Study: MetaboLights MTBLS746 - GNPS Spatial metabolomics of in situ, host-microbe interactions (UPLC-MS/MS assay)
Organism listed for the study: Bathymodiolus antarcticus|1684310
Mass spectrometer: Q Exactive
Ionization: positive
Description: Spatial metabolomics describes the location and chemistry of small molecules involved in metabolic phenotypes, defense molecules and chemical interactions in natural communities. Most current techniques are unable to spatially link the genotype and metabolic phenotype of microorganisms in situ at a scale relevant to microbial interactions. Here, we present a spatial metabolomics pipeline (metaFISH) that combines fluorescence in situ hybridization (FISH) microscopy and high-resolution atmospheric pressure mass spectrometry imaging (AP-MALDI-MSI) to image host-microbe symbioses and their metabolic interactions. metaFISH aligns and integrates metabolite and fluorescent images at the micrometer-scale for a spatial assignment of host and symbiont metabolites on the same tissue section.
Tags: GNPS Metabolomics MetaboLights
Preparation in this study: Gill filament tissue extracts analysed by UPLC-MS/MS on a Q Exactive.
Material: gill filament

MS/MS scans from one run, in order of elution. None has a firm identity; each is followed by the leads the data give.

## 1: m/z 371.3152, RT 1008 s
57.0707,26 [C4H9+] 67.0549,24 [C5H7+] 69.0705,43 [C5H9+] 71.0862,26 [C5H11+] 73.0475,39
81.0704,55 [C6H9+] 83.0861,56 [C6H11+] 85.1017,13 [C6H13+] 91.0579,100 93.0703,16 [C7H9+]
95.0860,60 [C7H11+] 97.0652,21 [C6H9O+] 97.1016,53 [C7H13+] 107.0859,23 [C8H11+] 109.1015,49 [C8H13+]
111.1171,25 [C8H15+] 121.1014,74 [C9H13+] 123.1170,24 [C9H15+] 125.0961,11 [C8H13O+] 135.1168,70 [C10H15+]
149.1325,33 [C11H17+] 163.1482,16 [C12H19+] 261.2574,54 [C19H33+ (C3H10O4 lost)] 268.2633,11 279.2679,40
285.0093,72 353.3045,34 355.0705,11
Identity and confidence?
Composition C22H43O4+; not identified further. Class: Glycerolipids. Estimated probability 1.00.

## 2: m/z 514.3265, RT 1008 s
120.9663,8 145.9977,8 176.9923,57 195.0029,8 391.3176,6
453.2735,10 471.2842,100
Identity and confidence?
Composition C25H50NNaO6P+; not identified further.

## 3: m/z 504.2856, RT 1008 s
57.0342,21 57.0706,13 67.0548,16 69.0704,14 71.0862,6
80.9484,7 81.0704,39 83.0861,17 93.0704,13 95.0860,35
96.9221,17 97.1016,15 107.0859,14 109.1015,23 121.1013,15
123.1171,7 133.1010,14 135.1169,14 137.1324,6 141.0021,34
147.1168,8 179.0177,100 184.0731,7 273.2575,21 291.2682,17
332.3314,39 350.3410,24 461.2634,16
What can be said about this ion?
Low-mass fragments fit 147.1168 C11H15+, 137.1324 C10H17+, 135.1169 C10H15+, 133.1010 C10H13+, 123.1171 C9H15+, 121.1013 C9H13+, 109.1015 C8H13+, 107.0859 C8H11+, 97.1016 C7H13+, 95.0860 C7H11+, 93.0704 C7H9+, 83.0861 C6H11+, 81.0704 C6H9+, 71.0862 C5H11+, 69.0704 C5H9+, 67.0548 C5H7+. No formula scored well. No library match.

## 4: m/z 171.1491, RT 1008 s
55.0551,3 [C4H7+ (C5H12N2O lost)] 57.0343,2 [C3H5O+ (C6H14N2 lost)] 69.0706,4 [C5H9+ (C4H10N2O lost)] 72.0451,21 [C3H6NO+ (C6H13N lost)] 83.0861,9 [C6H11+ (C3H8N2O lost)]
89.0715,47 [C3H9N2O+ (C6H10 lost)] 95.0860,3 [C7H11+ (C2H8N2O lost)] 97.1016,4 [C7H13+ (C2H6N2O lost)] 107.0858,3 [C8H11+ (CH8N2O lost)] 109.1015,2 [C8H13+ (CH6N2O lost)]
111.0443,2 125.0962,4 [C8H13O+ (CH6N2 lost)] 135.1170,3 153.0910,5 153.1274,3
171.1492,100 [C9H19N2O+ precursor]
Which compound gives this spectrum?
[M+H]+ of C9H18N2O; a weak lead is 3-Cyclohexyl-1,1-dimethylurea, CN(C)C(=O)NC1CCCCC1 or something close to it. Estimated probability 0.54.
Chance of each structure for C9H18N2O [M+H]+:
  3-Cyclohexyl-1,1-dimethylurea, CN(C)C(=O)NC1CCCCC1 31%
  other 69%

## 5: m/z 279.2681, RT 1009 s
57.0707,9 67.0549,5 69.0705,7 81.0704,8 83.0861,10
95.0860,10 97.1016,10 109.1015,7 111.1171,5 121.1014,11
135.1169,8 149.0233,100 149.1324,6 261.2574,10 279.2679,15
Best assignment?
Composition C19H35O+; not identified further. Some main peaks are unassigned, so the spectrum may be mixed.

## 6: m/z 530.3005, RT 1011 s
67.0549,5 [C5H7+] 141.0898,5 161.9715,49 [C2H6KNO3P+] 184.0730,58 197.9837,6
202.0642,9 212.0263,7 236.2081,12 236.2188,7 294.2013,6
303.7924,6 310.8802,6 396.6592,6 469.2378,58 487.2482,47
487.2792,100
Annotation?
Tentative composition C25H50KNO6P+. Another ion of the same compound would help confirm this. Estimated probability 0.56.

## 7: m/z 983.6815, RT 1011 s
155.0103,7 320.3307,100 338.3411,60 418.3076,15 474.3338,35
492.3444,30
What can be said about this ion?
Tentative composition C50H101N2O12P2+. Another ion of the same compound would help confirm this.

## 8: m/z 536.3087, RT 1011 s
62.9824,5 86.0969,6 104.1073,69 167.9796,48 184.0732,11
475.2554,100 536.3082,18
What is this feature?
Low-mass fragments fit 104.1073 C5H14NO+, 86.0969 C5H12N+. Commonly read as 104.1073 (choline), though other structures fit. No formula scored well. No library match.

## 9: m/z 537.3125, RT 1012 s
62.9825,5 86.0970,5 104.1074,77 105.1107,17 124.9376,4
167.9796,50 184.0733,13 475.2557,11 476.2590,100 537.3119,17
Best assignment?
Low-mass fragments fit 104.1074 C5H14NO+, 86.0970 C5H12N+. Commonly read as 104.1074 (choline), though other structures fit. No formula scored well. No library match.

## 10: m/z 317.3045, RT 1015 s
57.0343,87 [C3H5O+] 57.0707,58 [C4H9+] 71.0862,58 [C5H11+] 75.0447,100 [C3H7O2+] 85.1017,43 [C6H13+]
93.0551,64 [C3H9O3+]
Identity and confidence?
Probably MG O-16:0, C19H40O3, as [M+H]+. Estimated probability 0.80.

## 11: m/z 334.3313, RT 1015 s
57.0343,71 [C3H5O+] 57.0707,54 [C4H9+] 71.0862,52 [C5H11+] 75.0447,93 [C3H7O2+] 85.1017,40 [C6H13+]
93.0551,100 [C3H9O3+] 95.0859,7 [C7H11+] 98.9847,30
What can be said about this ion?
A weak lead: MG O-16:0, C19H40O3, [M+NH4]+. Estimated probability 0.60.

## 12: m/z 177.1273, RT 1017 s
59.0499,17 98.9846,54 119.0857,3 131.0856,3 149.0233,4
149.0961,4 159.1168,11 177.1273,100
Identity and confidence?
Composition C12H17O+; not identified further.

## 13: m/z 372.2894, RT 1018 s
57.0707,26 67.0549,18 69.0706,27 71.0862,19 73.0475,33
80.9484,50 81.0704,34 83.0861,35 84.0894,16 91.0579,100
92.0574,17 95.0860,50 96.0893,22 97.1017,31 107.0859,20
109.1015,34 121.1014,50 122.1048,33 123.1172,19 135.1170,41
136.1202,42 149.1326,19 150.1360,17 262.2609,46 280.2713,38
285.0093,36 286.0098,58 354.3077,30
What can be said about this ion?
Tentative composition C24H38NO2+. Some main peaks are unassigned, so the spectrum may be mixed.

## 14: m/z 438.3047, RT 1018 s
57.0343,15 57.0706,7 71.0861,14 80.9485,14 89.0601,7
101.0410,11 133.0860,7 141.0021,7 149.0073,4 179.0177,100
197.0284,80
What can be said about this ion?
Low-mass fragments fit 133.0860 C6H13O3+, 89.0601 C4H9O2+, 71.0861 C5H11+. No formula scored well. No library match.

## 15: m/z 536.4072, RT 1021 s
86.0969,8 [C5H12N+] 104.1073,100 [C5H14NO+] 167.0553,4 167.9796,28 184.0733,17 [C5H15NO4P+]
299.0614,11 475.2554,58 536.4070,6 [C28H59NO6P+ precursor]
Best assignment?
Probably LPC O-20:1, C28H58NO6P, as [M+H]+. Estimated probability 0.90.

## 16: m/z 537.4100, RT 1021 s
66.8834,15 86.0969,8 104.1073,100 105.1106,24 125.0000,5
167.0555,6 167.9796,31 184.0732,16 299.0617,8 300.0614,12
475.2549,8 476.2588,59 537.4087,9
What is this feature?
Tentative composition C28H59NO6P+. The selected precursor is its M+1 isotope peak.

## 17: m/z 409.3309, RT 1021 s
57.0707,28 [C4H9+] 67.0039,18 67.0549,47 [C5H7+] 69.0705,26 [C5H9+] 71.0862,26 [C5H11+]
81.0704,100 [C6H9+] 83.0860,34 [C6H11+] 93.0703,40 [C7H9+] 95.0859,96 [C7H11+] 97.1015,27 [C7H13+]
105.0702,29 [C8H9+] 107.0859,37 [C8H11+] 109.1014,52 [C8H13+] 121.1013,72 [C9H13+] 123.1169,38 [C9H15+]
131.0854,21 [C10H11+] 133.1012,18 [C10H13+] 135.1168,56 [C10H15+] 137.1324,22 [C10H17+] 145.1010,23 [C11H13+]
149.1325,33 [C11H17+] 159.1167,25 [C12H15+] 173.1323,39 [C13H17+] 187.1480,23 [C14H19+] 205.1948,19 [C15H25+]
219.2104,23 [C16H27+ (C9H18O4 lost)] 299.2728,99 317.2834,97
Which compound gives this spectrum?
A weak lead: MG 22:3, C25H44O4, [M+H]+. Estimated probability 0.67.

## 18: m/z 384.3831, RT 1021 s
57.0707,7 [C4H9+] 67.0549,4 [C5H7+] 69.0705,9 [C5H9+] 71.0862,5 [C5H11+] 74.0606,100 [C3H8NO+]
80.9484,10 81.0704,13 [C6H9+] 82.9455,4 83.0861,9 [C6H11+] 95.0860,13 [C7H11+]
97.1017,8 [C7H13+] 109.1016,7 [C8H13+] 121.1014,6 [C9H13+] 123.1171,5 [C9H15+] 133.1012,5 [C10H13+]
161.1326,4 [C12H17+] 162.1357,4 176.1514,4 274.2608,11 292.2711,6
384.3832,15 [C24H50NO2+ precursor]
Which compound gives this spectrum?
Tentative composition C24H50NO2+. Estimated probability 0.66.

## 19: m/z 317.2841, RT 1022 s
57.0343,76 [C3H5O+] 57.0707,68 [C4H9+] 66.9172,16 67.0549,14 [C5H7+] 71.0862,60 [C5H11+]
75.0447,83 80.9484,18 81.0704,26 [C6H9+] 83.0861,17 [C6H11+] 85.1017,35 [C6H13+]
93.0551,58 93.0703,14 [C7H9+] 95.0859,29 [C7H11+] 107.0858,17 [C8H11+] 109.1014,15 [C8H13+]
121.1013,53 [C9H13+ (C13H24O lost)] 123.1168,14 [C9H15+ (C13H22O lost)] 133.1011,17 [C10H13+ (C12H24O lost)] 135.1168,40 [C10H15+ (C12H22O lost)] 145.1010,15 [C11H13+ (C11H24O lost)]
149.1325,16 [C11H17+ (C11H20O lost)] 173.1322,16 [C13H17+ (C9H20O lost)] 187.1480,16 [C14H19+ (C8H18O lost)] 205.1950,15 [C15H25+ (C7H12O lost)] 219.2105,33 [C16H27+ (C6H10O lost)]
233.2264,14 [C17H29+ (C5H8O lost)] 299.2729,89 317.2834,100 [C22H37O+ precursor]
Annotation?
Tentative composition C22H37O+. Estimated probability 0.84.
